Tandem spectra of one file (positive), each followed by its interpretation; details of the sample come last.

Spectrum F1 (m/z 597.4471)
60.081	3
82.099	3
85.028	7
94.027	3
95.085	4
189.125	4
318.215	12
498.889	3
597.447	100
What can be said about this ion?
Ion formula probably C36H62NaO5+. This scan alone may not settle the call. Retention 14.0 min.

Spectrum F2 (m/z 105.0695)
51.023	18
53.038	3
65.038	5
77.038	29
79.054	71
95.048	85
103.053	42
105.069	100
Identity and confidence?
Composition C8H9+; not identified further. Retention 14.0 min.

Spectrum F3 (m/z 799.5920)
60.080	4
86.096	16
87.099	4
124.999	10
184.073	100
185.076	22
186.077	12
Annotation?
Ion formula probably C44H84N2O8P+. This ion alone may not settle the call. (p = 0.62). Retention 14.2 min.
Fragment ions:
m/z 86.096 C5H12N+
m/z 124.999 C2H6O4P+
m/z 184.073 C5H15NO4P+

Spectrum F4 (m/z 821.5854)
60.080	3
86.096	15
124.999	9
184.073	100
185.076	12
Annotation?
Ion formula probably C47H83NO8P+. Retention 14.2 min.

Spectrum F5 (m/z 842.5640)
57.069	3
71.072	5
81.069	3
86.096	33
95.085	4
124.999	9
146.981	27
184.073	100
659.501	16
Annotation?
Ion formula probably C47H82NNaO8P+. Class: Glycerophospholipids. (p = 0.79). Retention 14.2 min.
Fragment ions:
m/z 86.096 C5H12N+
m/z 146.981 C2H5NaO4P+

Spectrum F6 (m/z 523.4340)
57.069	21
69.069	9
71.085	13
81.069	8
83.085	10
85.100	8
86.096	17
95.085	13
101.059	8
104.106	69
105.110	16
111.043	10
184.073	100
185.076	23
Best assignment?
Low-mass fragments fit 111.043 C6H7O2+, 104.106 C5H14NO+, 101.059 C5H9O2+, 95.085 C7H11+, 86.096 C5H12N+, 85.100 C6H13+, 83.085 C6H11+, 81.069 C6H9+, 71.085 C5H11+, 69.069 C5H9+, 57.069 C4H9+. Commonly read as 104.106 (choline), though other structures fit. Formula: undetermined. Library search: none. Retention 14.0 min.

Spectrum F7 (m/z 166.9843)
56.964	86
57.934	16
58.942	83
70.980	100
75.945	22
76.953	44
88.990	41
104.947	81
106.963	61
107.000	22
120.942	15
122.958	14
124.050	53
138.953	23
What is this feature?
Reads as inorganic or metal-containing ion. (p = 0.80). Retention 14.0 min.

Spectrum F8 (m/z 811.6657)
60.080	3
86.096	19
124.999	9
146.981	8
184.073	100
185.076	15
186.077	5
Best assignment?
Probably SM 42:3;O2, C47H91N2O6P, as [M+H]+. (p = 0.76). Retention 14.1 min.
Fragment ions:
m/z 86.096 C5H12N+
m/z 124.999 C2H6O4P+
m/z 184.073 C5H15NO4P+

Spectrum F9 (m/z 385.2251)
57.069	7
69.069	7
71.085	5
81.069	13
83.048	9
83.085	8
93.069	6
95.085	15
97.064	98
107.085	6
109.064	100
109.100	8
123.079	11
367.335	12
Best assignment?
Low-mass fragments fit 123.079 C8H11O+, 109.100 C8H13+, 109.064 C7H9O+, 107.085 C8H11+, 97.064 C6H9O+, 95.085 C7H11+, 93.069 C7H9+, 83.085 C6H11+, 83.048 C5H7O+, 81.069 C6H9+, 71.085 C5H11+, 69.069 C5H9+, 57.069 C4H9+. Formula candidates: C18H33N4O3S+ (score 0.18, explains 95%). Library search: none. Retention 14.1 min.

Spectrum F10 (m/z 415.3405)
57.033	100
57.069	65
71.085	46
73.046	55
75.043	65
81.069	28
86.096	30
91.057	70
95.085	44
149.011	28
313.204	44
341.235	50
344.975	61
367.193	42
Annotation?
Low-mass fragments fit 95.085 C7H11+, 86.096 C5H12N+, 81.069 C6H9+, 75.043 C3H7O2+, 71.085 C5H11+, 57.069 C4H9+, 57.033 C3H5O+. Formula: undetermined. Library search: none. Retention 14.1 min.

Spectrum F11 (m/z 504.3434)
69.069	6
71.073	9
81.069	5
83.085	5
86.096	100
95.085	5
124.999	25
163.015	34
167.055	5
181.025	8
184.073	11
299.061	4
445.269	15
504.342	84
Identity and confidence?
Ion formula probably C26H51NO6P+. (p = 0.84). Retention 14.0 min.
Fragment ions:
m/z 69.069 C5H9+
m/z 81.069 C6H9+
m/z 83.085 C6H11+
m/z 86.096 C5H12N+
m/z 95.085 C7H11+
m/z 124.999 C2H6O4P+
m/z 163.015 C5H8O4P+
m/z 181.025 C5H10O5P+
m/z 184.073 C5H15NO4P+
m/z 445.269 C23H42O6P+ (C3H9N lost)
m/z 504.342 C26H51NO6P+ (precursor)

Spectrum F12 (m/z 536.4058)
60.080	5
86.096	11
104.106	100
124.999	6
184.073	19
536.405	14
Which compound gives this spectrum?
Probably LPC O-20:1, C28H58NO6P, as [M+H]+. (p = 0.87). Retention 14.2 min.
Fragment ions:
m/z 60.080 C3H10N+
m/z 86.096 C5H12N+
m/z 104.106 C5H14NO+
m/z 124.999 C2H6O4P+
m/z 184.073 C5H15NO4P+
m/z 536.405 C28H59NO6P+ (precursor)

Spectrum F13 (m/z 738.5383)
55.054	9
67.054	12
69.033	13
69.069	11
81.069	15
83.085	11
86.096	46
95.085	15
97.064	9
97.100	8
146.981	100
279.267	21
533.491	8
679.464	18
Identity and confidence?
Ion formula probably C40H78NNaO7P+. (p = 0.52). Retention 14.2 min.
Fragment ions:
m/z 55.054 C4H7+
m/z 67.054 C5H7+
m/z 69.033 C4H5O+
m/z 69.069 C5H9+
m/z 81.069 C6H9+
m/z 83.085 C6H11+
m/z 86.096 C5H12N+
m/z 95.085 C7H11+
m/z 97.064 C6H9O+
m/z 97.100 C7H13+
m/z 146.981 C2H5NaO4P+
m/z 279.267 C19H35O+
m/z 679.464 C37H69NaO7P+ (C3H9N lost)

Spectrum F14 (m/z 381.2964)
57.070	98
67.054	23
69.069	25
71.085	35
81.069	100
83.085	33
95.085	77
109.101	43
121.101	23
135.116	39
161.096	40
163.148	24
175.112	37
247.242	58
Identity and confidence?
Probably MG 18:0, C21H42O4, as [M+Na]+. This ion alone may not settle the call. (p = 0.80). Retention 14.1 min.
Fragment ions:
m/z 57.070 C4H9+
m/z 67.054 C5H7+
m/z 69.069 C5H9+
m/z 71.085 C5H11+
m/z 81.069 C6H9+
m/z 83.085 C6H11+
m/z 95.085 C7H11+
m/z 109.101 C8H13+
m/z 121.101 C9H13+
m/z 135.116 C10H15+
m/z 163.148 C12H19+

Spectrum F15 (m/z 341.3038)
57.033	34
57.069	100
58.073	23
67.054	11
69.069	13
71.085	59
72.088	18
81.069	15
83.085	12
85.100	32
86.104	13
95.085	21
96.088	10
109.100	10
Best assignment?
Probably MG 18:0, C21H42O4, as [M+H-H2O]+. (p = 0.79). Retention 14.1 min.
Fragment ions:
m/z 57.033 C3H5O+
m/z 57.069 C4H9+
m/z 67.054 C5H7+
m/z 69.069 C5H9+
m/z 71.085 C5H11+
m/z 81.069 C6H9+
m/z 83.085 C6H11+
m/z 85.100 C6H13+
m/z 95.085 C7H11+
m/z 109.100 C8H13+

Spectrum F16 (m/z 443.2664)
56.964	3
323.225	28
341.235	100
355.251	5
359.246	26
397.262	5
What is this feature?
Formula candidates: C20H45O6P2+ (score 0.14, explains 70%). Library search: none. Retention 14.1 min.

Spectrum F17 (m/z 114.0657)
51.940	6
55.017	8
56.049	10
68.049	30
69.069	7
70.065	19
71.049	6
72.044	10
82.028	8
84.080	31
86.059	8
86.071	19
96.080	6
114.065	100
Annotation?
Likely formula C4H7N3O ([M+H]+, ion C4H8N3O+). Retention 14.1 min.

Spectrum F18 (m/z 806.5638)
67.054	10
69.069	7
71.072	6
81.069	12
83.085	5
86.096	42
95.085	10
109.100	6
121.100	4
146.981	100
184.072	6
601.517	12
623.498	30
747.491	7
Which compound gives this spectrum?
Likely formula C44H82NO8P ([M+Na]+, ion C44H82NNaO8P+). Class: Glycerophospholipids. (p = 0.83). Retention 14.1 min.
Fragment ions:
m/z 67.054 C5H7+
m/z 69.069 C5H9+
m/z 81.069 C6H9+
m/z 83.085 C6H11+
m/z 86.096 C5H12N+
m/z 95.085 C7H11+
m/z 109.100 C8H13+
m/z 121.100 C9H13+
m/z 146.981 C2H5NaO4P+

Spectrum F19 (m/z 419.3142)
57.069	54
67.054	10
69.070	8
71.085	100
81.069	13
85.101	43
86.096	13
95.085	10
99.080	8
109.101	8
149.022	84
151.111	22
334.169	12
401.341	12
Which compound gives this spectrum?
Low-mass fragments fit 151.111 C10H15O+, 109.101 C8H13+, 99.080 C6H11O+, 95.085 C7H11+, 86.096 C5H12N+, 85.101 C6H13+, 81.069 C6H9+, 71.085 C5H11+, 69.070 C5H9+, 67.054 C5H7+, 57.069 C4H9+. Formula: undetermined. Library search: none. Retention 14.1 min.

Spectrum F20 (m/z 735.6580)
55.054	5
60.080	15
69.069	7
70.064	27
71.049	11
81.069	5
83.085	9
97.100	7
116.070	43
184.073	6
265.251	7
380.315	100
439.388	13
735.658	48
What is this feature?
Formula candidates: C45H87N2O5+ (score 0.80, explains 91%). Assuming C45H87N2O5+: fragment formulas: 265.251 C18H33O+, 116.070 C5H10NO2+, 97.100 C7H13+, 83.085 C6H11+, 81.069 C6H9+, 71.049 C4H7O+, 70.064 C4H8N+, 69.069 C5H9+, 60.080 C3H10N+, 55.054 C4H7+. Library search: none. Retention 14.1 min.

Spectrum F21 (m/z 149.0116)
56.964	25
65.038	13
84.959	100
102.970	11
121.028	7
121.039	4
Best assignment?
Probably not a sample metabolite as such: calcium adduct ion, CaC3H9O4+. This scan alone may not settle the call. (p = 0.94). Retention 14.1 min.

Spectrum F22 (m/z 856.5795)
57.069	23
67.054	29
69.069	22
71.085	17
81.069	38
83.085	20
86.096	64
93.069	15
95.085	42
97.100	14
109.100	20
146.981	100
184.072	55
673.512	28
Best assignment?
Probably PC 40:6, C48H84NO8P, as [M+Na]+. (p = 0.89). Retention 14.2 min.
Fragment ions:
m/z 57.069 C4H9+
m/z 67.054 C5H7+
m/z 69.069 C5H9+
m/z 71.085 C5H11+
m/z 81.069 C6H9+
m/z 83.085 C6H11+
m/z 86.096 C5H12N+
m/z 93.069 C7H9+
m/z 95.085 C7H11+
m/z 97.100 C7H13+
m/z 109.100 C8H13+
m/z 146.981 C2H5NaO4P+

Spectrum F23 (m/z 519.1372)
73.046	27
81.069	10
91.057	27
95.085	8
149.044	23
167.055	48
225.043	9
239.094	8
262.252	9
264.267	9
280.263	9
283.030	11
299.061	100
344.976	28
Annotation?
Reads as siloxane background ion. (p = 0.95). Retention 14.0 min.

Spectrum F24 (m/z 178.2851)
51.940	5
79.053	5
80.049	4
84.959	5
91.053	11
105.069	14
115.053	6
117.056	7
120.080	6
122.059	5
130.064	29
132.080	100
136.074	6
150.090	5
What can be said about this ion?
Formula: undetermined. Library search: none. Retention 14.0 min.

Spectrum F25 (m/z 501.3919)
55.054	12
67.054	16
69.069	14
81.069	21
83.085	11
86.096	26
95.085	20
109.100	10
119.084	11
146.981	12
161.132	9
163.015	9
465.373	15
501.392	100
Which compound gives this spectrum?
Low-mass fragments fit 161.132 C12H17+, 119.084 C9H11+, 109.100 C8H13+, 95.085 C7H11+, 86.096 C5H12N+, 83.085 C6H11+, 81.069 C6H9+, 69.069 C5H9+, 67.054 C5H7+, 55.054 C4H7+. Formula: undetermined. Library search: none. Retention 14.0 min.

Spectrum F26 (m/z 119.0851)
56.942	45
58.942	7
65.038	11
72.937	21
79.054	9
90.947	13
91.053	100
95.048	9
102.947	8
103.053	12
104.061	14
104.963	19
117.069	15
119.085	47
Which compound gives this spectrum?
Ion formula probably C9H11+. (p = 0.78). Retention 14.0 min.
Fragment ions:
m/z 65.038 C5H5+ (C4H6 lost)
m/z 79.054 C6H7+ (C3H4 lost)
m/z 91.053 C7H7+ (C2H4 lost)
m/z 103.053 C8H7+ (CH4 lost)
m/z 104.061 C8H8+•
m/z 119.085 C9H11+ (precursor)

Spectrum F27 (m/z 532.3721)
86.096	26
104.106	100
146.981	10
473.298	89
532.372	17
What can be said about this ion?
Probably LPC O-18:0, C26H56NO6P, as [M+Na]+. (p = 0.84). Retention 14.1 min.
Fragment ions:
m/z 86.096 C5H12N+
m/z 104.106 C5H14NO+
m/z 146.981 C2H5NaO4P+
m/z 473.298 C23H47NaO6P+ (C3H9N lost)
m/z 532.372 C26H56NNaO6P+ (precursor)

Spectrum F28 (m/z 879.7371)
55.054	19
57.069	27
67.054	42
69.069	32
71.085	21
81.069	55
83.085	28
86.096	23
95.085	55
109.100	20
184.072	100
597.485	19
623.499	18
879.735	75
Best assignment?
Low-mass fragments fit 109.100 C8H13+, 95.085 C7H11+, 86.096 C5H12N+, 83.085 C6H11+, 81.069 C6H9+, 71.085 C5H11+, 69.069 C5H9+, 67.054 C5H7+, 57.069 C4H9+, 55.054 C4H7+. Formula: undetermined. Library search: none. Retention 14.1 min.

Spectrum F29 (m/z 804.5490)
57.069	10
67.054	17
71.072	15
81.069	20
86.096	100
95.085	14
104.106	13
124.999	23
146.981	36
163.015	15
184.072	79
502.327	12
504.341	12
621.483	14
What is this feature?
Likely formula C44H80NO8P ([M+Na]+, ion C44H80NNaO8P+). Class: Glycerophospholipids. (p = 0.73). Retention 14.2 min.
Fragment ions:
m/z 57.069 C4H9+
m/z 67.054 C5H7+
m/z 81.069 C6H9+
m/z 86.096 C5H12N+
m/z 95.085 C7H11+
m/z 104.106 C5H14NO+
m/z 146.981 C2H5NaO4P+
m/z 502.327 C26H49NO6P+
m/z 504.341 C26H51NO6P+

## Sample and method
Sample origin: Homo sapiens
Acquired on: Orbitrap Fusion Lumos
Method: C18 HSS T3, positive mode
Group: suite 2 material C
Material: plasma (NIST RM 8231 suite)
Extract: cold ethanol protein precipitation
Title: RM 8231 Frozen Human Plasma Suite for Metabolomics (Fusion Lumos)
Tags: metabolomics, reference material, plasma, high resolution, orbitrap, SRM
